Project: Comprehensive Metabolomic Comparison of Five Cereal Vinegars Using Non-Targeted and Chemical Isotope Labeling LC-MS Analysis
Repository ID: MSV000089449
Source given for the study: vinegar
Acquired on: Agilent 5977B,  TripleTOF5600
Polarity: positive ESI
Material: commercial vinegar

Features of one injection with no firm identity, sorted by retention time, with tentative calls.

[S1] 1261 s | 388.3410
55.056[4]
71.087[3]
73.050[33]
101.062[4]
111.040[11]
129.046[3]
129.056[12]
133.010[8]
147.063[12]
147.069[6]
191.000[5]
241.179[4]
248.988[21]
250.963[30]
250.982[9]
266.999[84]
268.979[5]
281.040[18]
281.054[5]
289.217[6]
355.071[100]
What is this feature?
Likely siloxane background ion.

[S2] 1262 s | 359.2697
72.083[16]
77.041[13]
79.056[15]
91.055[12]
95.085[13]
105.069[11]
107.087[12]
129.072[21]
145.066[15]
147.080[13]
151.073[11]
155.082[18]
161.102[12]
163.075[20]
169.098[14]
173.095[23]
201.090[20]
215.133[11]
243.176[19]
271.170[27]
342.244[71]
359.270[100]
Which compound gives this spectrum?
Ion formula probably C22H35N2O2+.
Peak formulas, by exact mass: m/z 91.055 C7H7+; m/z 95.085 C7H11+; m/z 105.069 C8H9+; m/z 145.066 C10H9O+; m/z 147.080 C10H11O+; m/z 155.082 C7H11N2O2+; m/z 163.075 C10H11O2+; m/z 169.098 C8H13N2O2+; m/z 173.095 C12H13O+; m/z 201.090 C13H13O2+; m/z 243.176 C17H23O+; m/z 271.170 C18H23O2+; m/z 342.244 C22H32NO2+; m/z 359.270 C22H35N2O2+ precursor

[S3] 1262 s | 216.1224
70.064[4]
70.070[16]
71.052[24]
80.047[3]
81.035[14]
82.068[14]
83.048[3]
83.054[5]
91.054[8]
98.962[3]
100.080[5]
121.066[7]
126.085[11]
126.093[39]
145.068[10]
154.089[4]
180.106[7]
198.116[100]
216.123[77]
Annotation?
Ion formula probably C10H18NO4+. This spectrum alone may not be enough to confirm it.

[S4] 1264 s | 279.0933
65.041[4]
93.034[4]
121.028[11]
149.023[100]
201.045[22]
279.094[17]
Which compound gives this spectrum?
Ion formula C18H16OP+; adduct and structure open. Much of the strong signal is not assigned to this ion.

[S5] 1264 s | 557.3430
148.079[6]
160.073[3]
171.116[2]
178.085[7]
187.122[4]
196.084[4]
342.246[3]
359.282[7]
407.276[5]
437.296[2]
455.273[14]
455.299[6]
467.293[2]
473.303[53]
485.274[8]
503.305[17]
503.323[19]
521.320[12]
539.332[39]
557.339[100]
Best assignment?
Neutral losses: H2O to 539.332, 2 H2O to 521.320. Tentative formulas, best first: C28H49N2O9+ 0.63. The first would be C28H48N2O9 as [M+H]+. Assuming C28H49N2O9+: fragment formulas: 539.332 C28H47N2O8+, 521.320 C28H45N2O7+, 503.323 C26H47O9+, 485.274 C25H41O9+, 473.303 C27H41N2O5+, 455.273 C23H39N2O7+, 187.122 C12H15N2+, 178.085 C10H12NO2+, 171.116 C13H15+.

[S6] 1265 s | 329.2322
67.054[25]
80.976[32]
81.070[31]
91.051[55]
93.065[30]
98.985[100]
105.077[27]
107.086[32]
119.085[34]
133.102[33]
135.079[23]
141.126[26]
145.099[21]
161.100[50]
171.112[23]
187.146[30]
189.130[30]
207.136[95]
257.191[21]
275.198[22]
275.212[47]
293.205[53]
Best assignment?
Ion formula probably C18H33O5+. Much of the strong signal is not assigned to this ion.

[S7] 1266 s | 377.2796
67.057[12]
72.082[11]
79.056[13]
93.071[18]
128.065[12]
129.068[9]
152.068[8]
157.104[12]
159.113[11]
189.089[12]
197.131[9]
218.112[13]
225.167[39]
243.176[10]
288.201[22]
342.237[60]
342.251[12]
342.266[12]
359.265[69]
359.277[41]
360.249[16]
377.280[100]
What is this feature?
Ion formula probably C22H37N2O3+.

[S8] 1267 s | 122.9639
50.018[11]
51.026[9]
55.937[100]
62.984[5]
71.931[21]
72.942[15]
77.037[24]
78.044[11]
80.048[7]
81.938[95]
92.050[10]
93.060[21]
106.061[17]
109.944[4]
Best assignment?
Likely inorganic or metal-containing ion.

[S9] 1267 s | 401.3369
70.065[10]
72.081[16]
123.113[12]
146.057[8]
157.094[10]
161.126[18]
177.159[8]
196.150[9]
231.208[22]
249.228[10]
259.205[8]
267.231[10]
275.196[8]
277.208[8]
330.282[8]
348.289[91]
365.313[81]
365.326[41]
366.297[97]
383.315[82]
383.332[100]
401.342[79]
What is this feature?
Ion formula probably C22H45N2O4+.

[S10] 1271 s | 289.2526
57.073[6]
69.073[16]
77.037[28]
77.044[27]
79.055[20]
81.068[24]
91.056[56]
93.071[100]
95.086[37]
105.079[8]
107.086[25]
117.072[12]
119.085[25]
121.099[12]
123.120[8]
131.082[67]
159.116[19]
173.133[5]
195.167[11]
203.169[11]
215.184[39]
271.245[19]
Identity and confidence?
Ion formula C20H33O+; adduct and structure open.

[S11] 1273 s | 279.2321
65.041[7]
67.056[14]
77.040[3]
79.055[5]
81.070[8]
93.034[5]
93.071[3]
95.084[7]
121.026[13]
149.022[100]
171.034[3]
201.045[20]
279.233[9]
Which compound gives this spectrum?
Ion formula C18H31O2+; adduct and structure open. A better scan would help confirm this. Much of the strong signal is not assigned to this ion.

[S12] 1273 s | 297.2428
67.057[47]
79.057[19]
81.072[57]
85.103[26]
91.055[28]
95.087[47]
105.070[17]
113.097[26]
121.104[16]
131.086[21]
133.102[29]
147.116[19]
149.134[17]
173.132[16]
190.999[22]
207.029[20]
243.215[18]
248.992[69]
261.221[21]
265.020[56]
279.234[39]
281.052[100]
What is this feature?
Ion formula probably C18H33O3+. Much of the strong signal is not assigned to this ion.

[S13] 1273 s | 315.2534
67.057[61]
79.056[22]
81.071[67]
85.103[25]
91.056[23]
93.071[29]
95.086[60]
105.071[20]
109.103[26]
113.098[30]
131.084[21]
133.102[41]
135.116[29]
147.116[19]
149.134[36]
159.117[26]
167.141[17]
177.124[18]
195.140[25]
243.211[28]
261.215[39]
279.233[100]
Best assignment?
Likely formula C18H34O4 ([M+H]+, ion C18H35O4+). Class: Fatty Acyls.
Peak formulas, by exact mass: m/z 81.071 C6H9+; m/z 93.071 C7H9+; m/z 95.086 C7H11+; m/z 105.071 C8H9+; m/z 133.102 C10H13+; m/z 135.116 C10H15+; m/z 147.116 C11H15+; m/z 159.117 C12H15+; m/z 243.211 C18H27+; m/z 279.233 C18H31O2+

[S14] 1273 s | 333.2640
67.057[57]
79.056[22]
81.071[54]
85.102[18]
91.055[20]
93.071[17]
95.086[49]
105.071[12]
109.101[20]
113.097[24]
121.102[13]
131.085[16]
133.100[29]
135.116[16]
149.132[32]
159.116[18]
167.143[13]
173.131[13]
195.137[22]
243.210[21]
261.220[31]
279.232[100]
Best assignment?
Ion formula probably C18H37O5+. Another ion of the same compound would help confirm this.
Peak formulas, by exact mass: m/z 85.102 C6H13+; m/z 91.055 C7H7+; m/z 93.071 C7H9+; m/z 95.086 C7H11+; m/z 105.071 C8H9+; m/z 109.101 C8H13+; m/z 113.097 C7H13O+; m/z 121.102 C9H13+; m/z 131.085 C10H11+; m/z 133.100 C10H13+; m/z 135.116 C10H15+; m/z 149.132 C11H17+; m/z 159.116 C12H15+; m/z 167.143 C11H19O+; m/z 243.210 C18H27+; m/z 261.220 C18H29O+; m/z 279.232 C18H31O2+

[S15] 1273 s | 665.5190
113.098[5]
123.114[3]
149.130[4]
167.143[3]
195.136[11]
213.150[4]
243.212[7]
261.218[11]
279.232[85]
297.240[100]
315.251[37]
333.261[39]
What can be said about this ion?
Ion formula probably C36H73O10+. Another ion of the same compound would help confirm this.

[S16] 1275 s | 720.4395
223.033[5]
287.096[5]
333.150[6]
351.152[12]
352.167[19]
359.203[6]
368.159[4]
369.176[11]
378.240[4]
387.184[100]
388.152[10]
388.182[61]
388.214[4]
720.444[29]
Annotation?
Tentative formulas, best first: C36H63N3NaO10+ 0.09.

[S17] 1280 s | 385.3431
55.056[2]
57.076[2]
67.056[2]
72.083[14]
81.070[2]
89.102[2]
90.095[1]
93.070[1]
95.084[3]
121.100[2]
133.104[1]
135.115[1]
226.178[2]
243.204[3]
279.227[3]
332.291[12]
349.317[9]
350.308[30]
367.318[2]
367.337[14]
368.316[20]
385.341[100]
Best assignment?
Ion formula probably C22H45N2O3+. A better scan would help confirm this.

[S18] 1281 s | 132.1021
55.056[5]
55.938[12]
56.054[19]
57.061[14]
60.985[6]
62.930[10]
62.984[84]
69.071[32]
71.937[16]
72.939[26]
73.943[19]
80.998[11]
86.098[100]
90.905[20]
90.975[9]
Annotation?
[M+H]+ of C6H13NO2; a weak lead is Isoleucine, CCC(C)C(N)C(=O)O or something close to it. Much of the strong signal is not assigned to this ion.

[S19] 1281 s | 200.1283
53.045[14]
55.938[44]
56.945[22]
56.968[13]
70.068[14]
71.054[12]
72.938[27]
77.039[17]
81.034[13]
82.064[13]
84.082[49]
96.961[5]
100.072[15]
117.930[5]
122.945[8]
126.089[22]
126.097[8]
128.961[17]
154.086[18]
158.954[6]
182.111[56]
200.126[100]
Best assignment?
Neutral losses: C2H6O to 154.086.

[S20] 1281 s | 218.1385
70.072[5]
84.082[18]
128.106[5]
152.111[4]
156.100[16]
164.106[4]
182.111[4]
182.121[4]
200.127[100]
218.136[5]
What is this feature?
Ion formula probably C10H20NO4+. Another ion of the same compound would help confirm this.
Peak formulas, by exact mass: m/z 84.082 C5H10N+; m/z 128.106 C7H14NO+; m/z 200.127 C10H18NO3+

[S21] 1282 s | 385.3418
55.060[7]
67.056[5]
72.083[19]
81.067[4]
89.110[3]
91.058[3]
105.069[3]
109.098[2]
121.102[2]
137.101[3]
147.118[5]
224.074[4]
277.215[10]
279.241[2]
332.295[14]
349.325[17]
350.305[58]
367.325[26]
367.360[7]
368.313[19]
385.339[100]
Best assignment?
Ion formula probably C22H45N2O3+. A better scan would help confirm this.
Peak formulas, by exact mass: m/z 105.069 C8H9+; m/z 121.102 C9H13+; m/z 147.118 C11H15+; m/z 332.295 C22H38NO+; m/z 350.305 C22H40NO2+; m/z 368.313 C22H42NO3+; m/z 385.339 C22H45N2O3+ precursor

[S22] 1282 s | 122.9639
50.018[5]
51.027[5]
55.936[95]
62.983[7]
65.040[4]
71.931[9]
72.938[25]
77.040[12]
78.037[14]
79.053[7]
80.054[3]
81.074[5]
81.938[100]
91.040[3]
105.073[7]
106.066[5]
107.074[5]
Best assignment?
Likely inorganic or metal-containing ion.
